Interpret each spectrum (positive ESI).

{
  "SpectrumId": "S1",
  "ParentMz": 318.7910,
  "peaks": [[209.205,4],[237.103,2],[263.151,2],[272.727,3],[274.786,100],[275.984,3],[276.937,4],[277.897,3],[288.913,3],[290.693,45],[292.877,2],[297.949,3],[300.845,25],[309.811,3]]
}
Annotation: Likely inorganic or metal-containing ion. RT = 105.4 min Energy setting: 35.

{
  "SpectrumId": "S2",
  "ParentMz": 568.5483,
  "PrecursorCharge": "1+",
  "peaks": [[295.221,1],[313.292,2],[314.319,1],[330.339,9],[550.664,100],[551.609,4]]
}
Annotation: Likely inorganic or metal-containing ion. This scan alone may not settle the call. RT = 104.3 min Energy setting: 35.

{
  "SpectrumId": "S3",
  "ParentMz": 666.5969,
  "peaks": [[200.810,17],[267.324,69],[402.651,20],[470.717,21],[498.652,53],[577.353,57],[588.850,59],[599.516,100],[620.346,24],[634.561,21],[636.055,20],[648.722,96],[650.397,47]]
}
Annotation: Likely inorganic or metal-containing ion. RT = 105.0 min Energy setting: 35.

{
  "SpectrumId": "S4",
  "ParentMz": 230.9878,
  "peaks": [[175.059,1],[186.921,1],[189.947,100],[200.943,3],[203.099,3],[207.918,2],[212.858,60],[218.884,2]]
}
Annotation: Likely inorganic or metal-containing ion. RT = 105.2 min Energy setting: 35.

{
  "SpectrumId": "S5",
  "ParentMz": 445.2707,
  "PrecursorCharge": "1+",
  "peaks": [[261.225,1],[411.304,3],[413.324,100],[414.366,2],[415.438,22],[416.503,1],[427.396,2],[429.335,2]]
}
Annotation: Tentative composition C28H38NaO3+. This ion alone may not settle the call. Some main peaks are unassigned, so the spectrum may be mixed. RT = 104.1 min Energy setting: 35.

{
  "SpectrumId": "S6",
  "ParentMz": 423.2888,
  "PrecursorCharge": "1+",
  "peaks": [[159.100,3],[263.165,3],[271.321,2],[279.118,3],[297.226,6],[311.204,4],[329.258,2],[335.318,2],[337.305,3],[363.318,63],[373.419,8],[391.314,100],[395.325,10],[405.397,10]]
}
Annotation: Tentative composition C28H39O3+. This scan alone may not settle the call. Some main peaks are unassigned, so the spectrum may be mixed. RT = 104.1 min Energy setting: 35.

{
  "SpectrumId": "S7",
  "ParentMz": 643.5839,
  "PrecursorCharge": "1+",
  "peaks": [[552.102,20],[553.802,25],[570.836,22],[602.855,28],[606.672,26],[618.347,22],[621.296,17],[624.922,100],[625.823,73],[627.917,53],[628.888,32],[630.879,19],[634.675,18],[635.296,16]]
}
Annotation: Likely inorganic or metal-containing ion. RT = 105.4 min Energy setting: 35.

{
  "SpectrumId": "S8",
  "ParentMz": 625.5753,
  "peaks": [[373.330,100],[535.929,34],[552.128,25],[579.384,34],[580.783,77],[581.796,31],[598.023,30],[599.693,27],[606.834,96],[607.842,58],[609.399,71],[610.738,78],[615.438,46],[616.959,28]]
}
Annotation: Tentative composition C39H77O5+. Some main peaks are unassigned, so the spectrum may be mixed. RT = 105.6 min Energy setting: 35.

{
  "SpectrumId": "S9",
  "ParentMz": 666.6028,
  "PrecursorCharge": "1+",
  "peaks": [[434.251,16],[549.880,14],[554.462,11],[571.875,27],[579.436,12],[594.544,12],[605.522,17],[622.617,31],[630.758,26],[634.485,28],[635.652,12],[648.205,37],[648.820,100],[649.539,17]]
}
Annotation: Tentative composition C41H80NO5+. This scan alone may not settle the call. Some main peaks are unassigned, so the spectrum may be mixed. RT = 105.0 min Energy setting: 35.

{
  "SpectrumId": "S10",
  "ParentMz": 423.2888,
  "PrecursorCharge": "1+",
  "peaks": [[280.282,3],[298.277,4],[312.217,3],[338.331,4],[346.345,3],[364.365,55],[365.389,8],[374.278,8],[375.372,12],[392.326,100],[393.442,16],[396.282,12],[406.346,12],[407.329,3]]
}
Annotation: Tentative composition C28H39O3+. This scan alone may not settle the call. Some main peaks are unassigned, so the spectrum may be mixed. RT = 104.3 min Energy setting: 35.

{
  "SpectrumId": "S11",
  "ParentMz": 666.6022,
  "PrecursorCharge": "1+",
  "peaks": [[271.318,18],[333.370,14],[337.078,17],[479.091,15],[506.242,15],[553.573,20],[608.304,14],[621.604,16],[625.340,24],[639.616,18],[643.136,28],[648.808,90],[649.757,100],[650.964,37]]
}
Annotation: Tentative composition C41H80NO5+. This scan alone may not settle the call. Some main peaks are unassigned, so the spectrum may be mixed. RT = 104.9 min Energy setting: 35.

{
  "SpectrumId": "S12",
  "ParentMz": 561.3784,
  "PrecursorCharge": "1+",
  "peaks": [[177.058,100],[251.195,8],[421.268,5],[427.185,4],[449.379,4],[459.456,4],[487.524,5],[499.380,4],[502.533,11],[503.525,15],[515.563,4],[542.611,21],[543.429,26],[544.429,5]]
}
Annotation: Tentative composition C33H53O7+. Some main peaks are unassigned, so the spectrum may be mixed. The spectrum may be mixed. RT = 104.4 min Energy setting: 35.

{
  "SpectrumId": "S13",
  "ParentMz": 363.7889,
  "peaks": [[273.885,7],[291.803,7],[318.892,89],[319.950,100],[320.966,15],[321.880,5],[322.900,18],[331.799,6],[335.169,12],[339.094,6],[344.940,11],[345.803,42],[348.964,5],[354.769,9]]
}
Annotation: Likely inorganic or metal-containing ion. RT = 105.7 min Energy setting: 35.

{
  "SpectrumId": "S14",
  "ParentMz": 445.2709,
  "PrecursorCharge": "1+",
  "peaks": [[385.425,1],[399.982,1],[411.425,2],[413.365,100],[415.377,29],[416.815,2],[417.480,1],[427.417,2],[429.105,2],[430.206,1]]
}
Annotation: Tentative composition C28H38NaO3+. This ion alone may not settle the call. Some main peaks are unassigned, so the spectrum may be mixed. RT = 104.1 min Energy setting: 35.

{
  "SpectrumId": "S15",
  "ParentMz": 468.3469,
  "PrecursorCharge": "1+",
  "peaks": [[297.272,10],[309.155,9],[323.173,9],[325.237,11],[337.238,10],[339.105,11],[381.350,20],[395.230,12],[409.282,23],[411.308,18],[423.327,100,"C29H43O2+ (loss of CH3NO)"],[424.284,81,"C27H38NO3+ (loss of C3H8)"],[437.191,14],[451.402,43]]
}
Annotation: Tentative composition C30H46NO3+. RT = 104.3 min Energy setting: 35.

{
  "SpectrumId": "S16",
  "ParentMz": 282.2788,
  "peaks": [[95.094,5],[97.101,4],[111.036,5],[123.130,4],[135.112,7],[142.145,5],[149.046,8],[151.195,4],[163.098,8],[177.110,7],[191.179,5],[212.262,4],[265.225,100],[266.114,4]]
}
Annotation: Tentative composition C18H36NO+. This scan alone may not settle the call. Some main peaks are unassigned, so the spectrum may be mixed. RT = 104.7 min Energy setting: 35.

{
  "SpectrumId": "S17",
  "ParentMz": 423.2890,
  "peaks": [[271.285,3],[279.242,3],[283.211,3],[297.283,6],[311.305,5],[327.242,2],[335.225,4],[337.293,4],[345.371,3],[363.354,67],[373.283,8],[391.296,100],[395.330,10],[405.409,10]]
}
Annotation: Tentative composition C28H39O3+. This scan alone may not settle the call. Some main peaks are unassigned, so the spectrum may be mixed. RT = 104.1 min Energy setting: 35.

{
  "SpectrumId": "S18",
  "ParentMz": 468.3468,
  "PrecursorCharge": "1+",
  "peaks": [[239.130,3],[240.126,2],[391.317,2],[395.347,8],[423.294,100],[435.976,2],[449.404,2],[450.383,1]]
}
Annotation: Tentative composition C30H46NO3+. Some main peaks are unassigned, so the spectrum may be mixed. RT = 104.2 min Energy setting: 35.

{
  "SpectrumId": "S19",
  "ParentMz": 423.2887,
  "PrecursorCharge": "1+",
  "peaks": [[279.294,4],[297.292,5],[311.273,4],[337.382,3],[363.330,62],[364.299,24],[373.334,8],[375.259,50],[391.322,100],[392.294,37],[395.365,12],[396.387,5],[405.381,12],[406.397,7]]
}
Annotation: Tentative composition C28H39O3+. This scan alone may not settle the call. Some main peaks are unassigned, so the spectrum may be mixed. RT = 104.1 min Energy setting: 35.

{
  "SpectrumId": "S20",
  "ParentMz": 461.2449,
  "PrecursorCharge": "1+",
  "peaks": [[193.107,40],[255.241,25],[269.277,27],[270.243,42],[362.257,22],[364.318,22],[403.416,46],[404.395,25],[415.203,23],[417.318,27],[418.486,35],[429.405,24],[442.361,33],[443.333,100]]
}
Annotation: Tentative composition C28H38KO3+. This ion alone may not settle the call. Some main peaks are unassigned, so the spectrum may be mixed. RT = 104.1 min Energy setting: 35.

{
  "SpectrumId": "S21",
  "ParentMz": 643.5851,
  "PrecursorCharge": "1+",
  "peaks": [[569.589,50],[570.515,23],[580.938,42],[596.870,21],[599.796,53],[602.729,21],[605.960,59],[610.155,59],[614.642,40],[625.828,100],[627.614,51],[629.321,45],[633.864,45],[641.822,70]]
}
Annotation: Likely inorganic or metal-containing ion. RT = 105.9 min Energy setting: 35.

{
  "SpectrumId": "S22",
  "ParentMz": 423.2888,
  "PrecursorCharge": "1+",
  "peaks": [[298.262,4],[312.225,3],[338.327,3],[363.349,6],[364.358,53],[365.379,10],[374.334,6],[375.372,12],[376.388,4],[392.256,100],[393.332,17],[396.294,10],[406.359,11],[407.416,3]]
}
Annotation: Tentative composition C28H39O3+. This scan alone may not settle the call. Some main peaks are unassigned, so the spectrum may be mixed. RT = 104.3 min Energy setting: 35.

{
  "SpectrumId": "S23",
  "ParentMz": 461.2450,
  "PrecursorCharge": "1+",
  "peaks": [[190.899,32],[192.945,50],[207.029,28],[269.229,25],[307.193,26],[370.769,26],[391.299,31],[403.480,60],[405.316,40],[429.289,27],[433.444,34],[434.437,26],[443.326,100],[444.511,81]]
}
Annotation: Tentative composition C28H38KO3+. This ion alone may not settle the call. Some main peaks are unassigned, so the spectrum may be mixed. RT = 104.3 min Energy setting: 35.

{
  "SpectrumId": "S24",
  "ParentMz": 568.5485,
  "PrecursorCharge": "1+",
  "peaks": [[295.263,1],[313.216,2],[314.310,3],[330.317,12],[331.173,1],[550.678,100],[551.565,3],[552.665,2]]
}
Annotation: Likely inorganic or metal-containing ion. This scan alone may not settle the call. RT = 104.3 min Energy setting: 35.

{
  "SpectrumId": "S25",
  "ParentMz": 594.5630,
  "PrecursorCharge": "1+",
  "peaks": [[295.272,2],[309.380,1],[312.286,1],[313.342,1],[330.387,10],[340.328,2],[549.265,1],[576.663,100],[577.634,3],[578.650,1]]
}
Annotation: Likely inorganic or metal-containing ion. This scan alone may not settle the call. RT = 104.7 min Energy setting: 35.

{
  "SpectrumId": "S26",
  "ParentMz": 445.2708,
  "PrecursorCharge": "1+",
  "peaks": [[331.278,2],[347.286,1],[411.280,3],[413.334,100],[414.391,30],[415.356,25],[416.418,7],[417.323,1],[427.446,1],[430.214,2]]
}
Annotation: Tentative composition C28H38NaO3+. This ion alone may not settle the call. Some main peaks are unassigned, so the spectrum may be mixed. RT = 104.2 min Energy setting: 35.

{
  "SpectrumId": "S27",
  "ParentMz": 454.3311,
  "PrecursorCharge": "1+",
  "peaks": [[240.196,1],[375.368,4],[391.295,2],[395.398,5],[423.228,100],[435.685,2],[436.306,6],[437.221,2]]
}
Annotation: Tentative composition C29H44NO3+. Some main peaks are unassigned, so the spectrum may be mixed. RT = 104.1 min Energy setting: 35.

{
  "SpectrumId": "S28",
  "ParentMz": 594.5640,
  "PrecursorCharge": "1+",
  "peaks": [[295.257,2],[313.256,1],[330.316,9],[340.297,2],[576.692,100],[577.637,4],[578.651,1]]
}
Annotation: Likely inorganic or metal-containing ion. RT = 104.8 min Energy setting: 35.

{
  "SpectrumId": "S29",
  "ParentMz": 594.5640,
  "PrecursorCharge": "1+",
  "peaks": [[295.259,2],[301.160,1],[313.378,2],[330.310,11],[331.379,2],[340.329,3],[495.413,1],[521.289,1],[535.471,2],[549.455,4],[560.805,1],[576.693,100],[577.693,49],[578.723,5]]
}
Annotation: Likely inorganic or metal-containing ion. This scan alone may not settle the call. RT = 104.8 min Energy setting: 35.

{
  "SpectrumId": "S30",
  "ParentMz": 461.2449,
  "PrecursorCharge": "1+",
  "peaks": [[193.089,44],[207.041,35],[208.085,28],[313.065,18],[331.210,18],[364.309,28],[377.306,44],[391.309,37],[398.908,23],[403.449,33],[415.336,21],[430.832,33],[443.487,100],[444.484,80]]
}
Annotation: Tentative composition C28H38KO3+. This ion alone may not settle the call. Some main peaks are unassigned, so the spectrum may be mixed. RT = 104.3 min Energy setting: 35.

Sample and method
Listed for the study as a whole: Petroselinum crispum, blank sample
MS platform: LTQ-FT (Thermo Fisher Scientific)
This injection: treatment: cultivation shelf grown; organism: Petroselinum crispum; cultivar: Paramount; tissue: root
Dataset: LC-MS analysis of parsley
